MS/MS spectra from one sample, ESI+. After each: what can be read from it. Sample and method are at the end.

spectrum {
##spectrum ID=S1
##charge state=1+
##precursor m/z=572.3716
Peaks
* 86.097 [18] C5H12N+
* 104.107 [100] C5H14NO+
* 146.982 [21]
* 184.074 [25] C5H15NO4P+
* 187.126 [5]
* 227.811 [4]
* 513.296 [22]
}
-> Lipid LPC 22:4 (C30H54NO7P, [M+H]+); chains and positions are not fixed. This scan alone may not settle the call. Confidence 0.93. Elutes at 6.8 min.

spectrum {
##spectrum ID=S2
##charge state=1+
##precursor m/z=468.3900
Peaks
* 89.060 [100]
* 104.107 [12]
* 133.086 [53]
* 177.113 [16]
* 283.175 [37] C12H27O7+
* 294.315 [6]
* 295.318 [13]
* 313.329 [5]
}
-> C24H54NO7+; most likely C24H50O7 as [M+NH4]+. No structure assigned. Confidence 0.90. Elutes at 6.8 min.
Chance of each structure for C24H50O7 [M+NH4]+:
0.15 Hexaethylene glycol monododecyl ether, CCCCCCCCCCCCOCCOCCOCCOCCOCCOCCO
0.05 CCCCCCCCCCC(C)OCCOCCOCCOCCOCCOCCO (in silico)
0.04 CCCCCCCC(CCCC)OCCOCCOCCOCCOCCOCCO
0.76 something else

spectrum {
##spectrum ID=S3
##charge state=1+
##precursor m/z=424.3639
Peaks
* 85.028 [6] C4H5O2+
* 89.060 [100]
* 133.086 [57]
* 151.097 [5] C6H15O4+
* 177.113 [7]
* 239.149 [53] C10H23O6+
* 252.270 [4]
* 368.256 [4]
}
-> Likely Laureth-5, CCCCCCCCCCCCOCCOCCOCCOCCOCCO or a close isomer (C22H46O6, [M+NH4]+). Confidence 0.76. Elutes at 6.9 min.
Chance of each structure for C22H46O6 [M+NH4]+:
0.48 Laureth-5, CCCCCCCCCCCCOCCOCCOCCOCCOCCO
0.17 CCCCCCCCCCC(C)OCCOCCOCCOCCOCCO
0.09 CCCCCCCCCC(CC)OCCOCCOCCOCCOCCO
0.04 CCCCCCCC(CCCC)OCCOCCOCCOCCOCCO
0.22 something else

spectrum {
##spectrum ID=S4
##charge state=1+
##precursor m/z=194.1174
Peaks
* 58.066 [19] C3H8N+
* 89.060 [4]
* 107.049 [4] C7H7O+
* 135.044 [68] C8H7O2+
* 194.118 [100] C11H16NO2+ (precursor)
}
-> [M]+ of C11H16NO2; best candidate, uncertain: (4-carboxyphenyl)methyl-trimethylazanium, C[N+](C)(C)Cc1ccc(C(=O)O)cc1. Confidence 0.58. Elutes at 6.9 min.
Chance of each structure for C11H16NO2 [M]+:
0.58 (4-carboxyphenyl)methyl-trimethylazanium, C[N+](C)(C)Cc1ccc(C(=O)O)cc1
0.06 (3-carboxyphenyl)methyl-trimethylazanium, C[N+](C)(C)Cc1cccc(C(=O)O)c1
0.36 something else

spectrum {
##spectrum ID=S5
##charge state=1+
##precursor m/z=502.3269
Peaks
* 86.097 [19] C5H12N+
* 104.107 [100] C5H14NO+
* 146.981 [4] C2H5NaO4P+
* 443.253 [54] C21H41NaO6P+
* 459.248 [13]
* 502.330 [5] C24H50NNaO6P+ (precursor)
}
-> C24H50NNaO6P+; most likely C24H50NO6P as [M+Na]+. No structure assigned. Confidence 0.99. Elutes at 6.9 min.

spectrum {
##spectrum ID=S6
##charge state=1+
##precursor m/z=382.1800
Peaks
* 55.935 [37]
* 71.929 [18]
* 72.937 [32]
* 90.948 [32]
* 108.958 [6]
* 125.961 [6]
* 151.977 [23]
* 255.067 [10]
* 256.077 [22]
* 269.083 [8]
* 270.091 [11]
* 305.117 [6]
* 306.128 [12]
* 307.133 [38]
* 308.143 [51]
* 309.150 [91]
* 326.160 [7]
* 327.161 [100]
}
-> Reads as iron adduct ion (FeC16H37NO3Cl+). Confidence 0.69. Elutes at 6.9 min.

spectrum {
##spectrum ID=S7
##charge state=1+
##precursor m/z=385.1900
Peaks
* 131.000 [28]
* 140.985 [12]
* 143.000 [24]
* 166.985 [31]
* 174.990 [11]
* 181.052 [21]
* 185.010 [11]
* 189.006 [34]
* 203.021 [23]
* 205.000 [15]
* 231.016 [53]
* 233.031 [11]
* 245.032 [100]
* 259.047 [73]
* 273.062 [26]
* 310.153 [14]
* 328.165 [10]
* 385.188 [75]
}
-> Likely metal adduct ion. Confidence 0.84. Elutes at 7.0 min.

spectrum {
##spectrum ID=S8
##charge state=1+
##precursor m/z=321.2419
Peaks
* 64.938 [5]
* 67.055 [7] C5H7+
* 71.086 [10] C5H11+
* 119.085 [7] C9H11+
* 123.117 [6] C9H15+
* 165.128 [100] C11H17O+
* 166.130 [7]
* 289.217 [25] C19H29O2+
* 321.244 [47] C20H33O3+ (precursor)
}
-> Tentative composition C20H33O3+. This scan alone may not settle the call. Confidence 0.87. Elutes at 7.0 min.

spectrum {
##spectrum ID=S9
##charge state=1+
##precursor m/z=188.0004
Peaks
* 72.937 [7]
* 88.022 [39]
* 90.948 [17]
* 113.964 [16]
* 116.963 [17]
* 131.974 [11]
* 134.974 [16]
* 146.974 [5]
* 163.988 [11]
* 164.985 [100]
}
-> Likely inorganic or metal-containing ion. Confidence 0.80. Elutes at 7.0 min.

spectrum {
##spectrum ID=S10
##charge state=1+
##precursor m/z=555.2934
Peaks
* 57.070 [20] C4H9+
* 71.086 [9] C5H11+
* 81.070 [7] C6H9+
* 85.102 [8] C6H13+
* 95.086 [8] C7H11+
* 98.984 [31] H4O4P+
* 104.107 [7]
* 117.134 [5]
* 155.011 [100] C3H8O5P+
* 313.273 [55] C19H37O3+
}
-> Tentatively the lipid LPI 16:0 (C25H49O12P, [M+H-H2O]+). Confidence 0.64. Elutes at 7.0 min.

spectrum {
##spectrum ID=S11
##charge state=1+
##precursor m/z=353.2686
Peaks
* 67.055 [49] C5H7+
* 81.070 [70] C6H9+
* 93.070 [33] C7H9+
* 95.086 [66] C7H11+
* 107.085 [29] C8H11+
* 109.101 [47] C8H13+
* 121.101 [28] C9H13+
* 123.117 [28] C9H15+
* 131.086 [18] C10H11+
* 133.102 [16] C10H13+
* 135.117 [25] C10H15+
* 149.133 [22] C11H17+
* 159.116 [18] C12H15+
* 163.148 [17] C12H19+
* 173.133 [21] C13H17+
* 243.211 [23] C18H27+
* 261.221 [100] C18H29O+
* 353.267 [40] C21H37O4+ (precursor)
}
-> Tentatively the lipid MG 18:3 (C21H36O4, [M+H]+). Confidence 0.57. Elutes at 7.1 min.

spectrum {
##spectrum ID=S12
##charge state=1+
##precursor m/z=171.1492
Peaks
* 55.055 [5] C4H7+
* 56.965 [8]
* 72.045 [70] C3H6NO+
* 83.086 [16] C6H11+
* 89.071 [98] C3H9N2O+
* 116.972 [7]
* 130.966 [7]
* 148.977 [17]
* 149.012 [16]
* 171.149 [100] C9H19N2O+ (precursor)
}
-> [M+H]+ of C9H18N2O; best candidate, uncertain: 3-Cyclohexyl-1,1-dimethylurea, CN(C)C(=O)NC1CCCCC1. Confidence 0.58. Elutes at 7.1 min.
Chance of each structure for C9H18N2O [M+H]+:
0.58 3-Cyclohexyl-1,1-dimethylurea, CN(C)C(=O)NC1CCCCC1
0.42 something else

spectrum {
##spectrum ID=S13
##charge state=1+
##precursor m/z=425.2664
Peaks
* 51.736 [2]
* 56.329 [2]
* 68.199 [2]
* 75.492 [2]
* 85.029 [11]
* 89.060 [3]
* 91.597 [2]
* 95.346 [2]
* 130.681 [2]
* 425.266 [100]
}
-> Tentative composition C20H42O7P+. This scan alone may not settle the call. Elutes at 7.1 min.

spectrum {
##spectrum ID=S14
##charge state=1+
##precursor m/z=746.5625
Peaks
* 89.060 [100] C4H9O2+
* 99.000 [5]
* 133.086 [62] C6H13O3+
* 177.112 [24] C8H17O4+
* 246.827 [5]
* 390.209 [6]
}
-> C37H80NO13+; most likely C37H76O13 as [M+NH4]+. No structure assigned. Likely class: Organooxygen compounds. Confidence 0.88. Elutes at 7.1 min.
Chance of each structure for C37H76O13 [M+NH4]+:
0.46 CCCCCCCCCCCCCOCCOCCOCCOCCOCCOCCOCCOCCOCCOCCOCCOCCO
0.04 CC(C)CCCCCCCCCCOCCOCCOCCOCCOCCOCCOCCOCCOCCOCCOCCOCCO
0.50 something else

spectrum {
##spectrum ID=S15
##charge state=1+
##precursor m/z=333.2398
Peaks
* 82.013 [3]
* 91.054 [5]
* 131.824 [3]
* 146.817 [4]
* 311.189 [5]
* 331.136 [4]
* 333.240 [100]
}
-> The ion is C19H34NaO3+. Another ion of the same compound would help confirm this. Elutes at 7.1 min.

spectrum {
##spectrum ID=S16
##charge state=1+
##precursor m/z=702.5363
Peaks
* 87.044 [7] C4H7O2+
* 89.060 [100] C4H9O2+
* 133.086 [65] C6H13O3+
* 177.112 [15] C8H17O4+
* 503.310 [7]
}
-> Tentative composition C35H76NO12+. Confidence 0.58. Elutes at 7.1 min.
Chance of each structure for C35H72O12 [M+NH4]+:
0.41 CCCCCCCCCCCCCOCCOCCOCCOCCOCCOCCOCCOCCOCCOCCOCCO
0.59 something else

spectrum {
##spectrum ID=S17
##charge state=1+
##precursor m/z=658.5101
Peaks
* 87.044 [10] C4H7O2+
* 89.060 [100] C4H9O2+
* 133.086 [62] C6H13O3+
* 177.112 [19] C8H17O4+
* 459.283 [4]
}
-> C33H72NO11+; most likely C33H68O11 as [M+NH4]+. No structure assigned. Likely class: Organooxygen compounds. Confidence 0.78. Elutes at 7.1 min.
Chance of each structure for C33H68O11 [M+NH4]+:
0.23 C13-Alcohol-10-ethoxylate, CCCCCCCCCCCCCOCCOCCOCCOCCOCCOCCOCCOCCOCCOCCO
0.20 CCCCCCCCCCCC(C)OCCOCCOCCOCCOCCOCCOCCOCCOCCOCCO
0.05 CC(C)CCCCCCCCCCOCCOCCOCCOCCOCCOCCOCCOCCOCCOCCO
0.52 something else

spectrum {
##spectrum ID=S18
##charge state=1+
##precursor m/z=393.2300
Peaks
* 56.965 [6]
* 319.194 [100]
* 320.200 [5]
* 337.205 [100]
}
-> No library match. Tentative formulas, best first: C22H34ClN2O2+, score 0.14. Elutes at 7.2 min.

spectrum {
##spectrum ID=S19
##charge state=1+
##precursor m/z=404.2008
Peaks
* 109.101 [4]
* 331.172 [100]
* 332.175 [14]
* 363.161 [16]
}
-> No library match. Tentative formulas, best first: C21H30N3O3S+, score 0.19. Elutes at 7.2 min.

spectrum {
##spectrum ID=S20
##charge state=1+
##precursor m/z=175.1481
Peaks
* 67.055 [2] C5H7+
* 79.054 [5] C6H7+
* 81.070 [9] C6H9+
* 88.022 [3]
* 91.054 [7] C7H7+
* 93.070 [16] C7H9+
* 95.085 [11] C7H11+
* 105.070 [7] C8H9+
* 107.086 [4] C8H11+
* 109.101 [2] C8H13+
* 118.065 [4]
* 119.086 [16] C9H11+
* 132.081 [14]
* 133.101 [18] C10H13+
* 133.930 [6]
* 147.117 [11] C11H15+
* 151.940 [18]
* 175.148 [100] C13H19+ (precursor)
}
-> The ion is C13H19+. Confidence 1.00. Elutes at 7.2 min.

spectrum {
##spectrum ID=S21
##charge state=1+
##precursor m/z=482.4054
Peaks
* 60.081 [5]
* 86.097 [18]
* 89.060 [100]
* 104.107 [100]
* 105.110 [8]
* 125.000 [10]
* 133.086 [58]
* 177.112 [16]
* 184.073 [16]
* 283.175 [38] C12H27O7+
* 341.307 [4]
}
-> Tentative composition C25H56NO7+. Confidence 0.76. Elutes at 7.2 min.

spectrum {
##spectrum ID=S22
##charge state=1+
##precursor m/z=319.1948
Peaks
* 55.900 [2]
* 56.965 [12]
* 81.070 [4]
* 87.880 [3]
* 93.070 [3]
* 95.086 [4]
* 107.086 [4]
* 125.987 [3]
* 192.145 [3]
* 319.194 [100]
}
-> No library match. Formula: undetermined. By mass alone: 107.086 C8H11+, 95.086 C7H11+, 93.070 C7H9+, 81.070 C6H9+. Elutes at 7.2 min.

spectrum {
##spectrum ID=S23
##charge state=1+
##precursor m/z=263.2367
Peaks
* 67.055 [56] C5H7+
* 69.070 [15] C5H9+
* 81.070 [85] C6H9+
* 83.086 [18] C6H11+
* 93.070 [20] C7H9+
* 95.086 [81] C7H11+
* 107.086 [14] C8H11+
* 109.101 [54] C8H13+
* 121.101 [23] C9H13+
* 123.117 [28] C9H15+
* 133.101 [19] C10H13+
* 135.117 [14] C10H15+
* 137.132 [13] C10H17+
* 147.117 [14] C11H15+
* 149.132 [14] C11H17+
* 161.132 [15] C12H17+
* 245.226 [42] C18H29+
* 263.237 [100] C18H31O+ (precursor)
}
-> The ion is C18H31O+. Confidence 1.00. Elutes at 7.3 min.

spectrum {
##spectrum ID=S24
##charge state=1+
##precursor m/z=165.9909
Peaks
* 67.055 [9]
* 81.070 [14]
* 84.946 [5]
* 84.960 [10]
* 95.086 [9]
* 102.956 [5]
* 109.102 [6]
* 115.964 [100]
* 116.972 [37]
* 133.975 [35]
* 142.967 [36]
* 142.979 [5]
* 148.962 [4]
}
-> Likely inorganic or metal-containing ion. Confidence 0.80. Elutes at 7.3 min.

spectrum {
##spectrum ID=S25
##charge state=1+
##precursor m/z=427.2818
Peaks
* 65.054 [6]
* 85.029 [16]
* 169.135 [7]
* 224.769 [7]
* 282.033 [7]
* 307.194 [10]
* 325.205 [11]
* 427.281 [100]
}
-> The ion is C25H40NaO4+. Another ion of the same compound would help confirm this. Elutes at 7.3 min.

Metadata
Organism: Mus musculus
MS platform: Q Exactive
Material: stomach
Method: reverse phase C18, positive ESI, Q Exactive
Extract: methanol-water (1:1)
Data set: ABX 3D Mouse Plates 1-16
Keywords: 3DMouse
Repository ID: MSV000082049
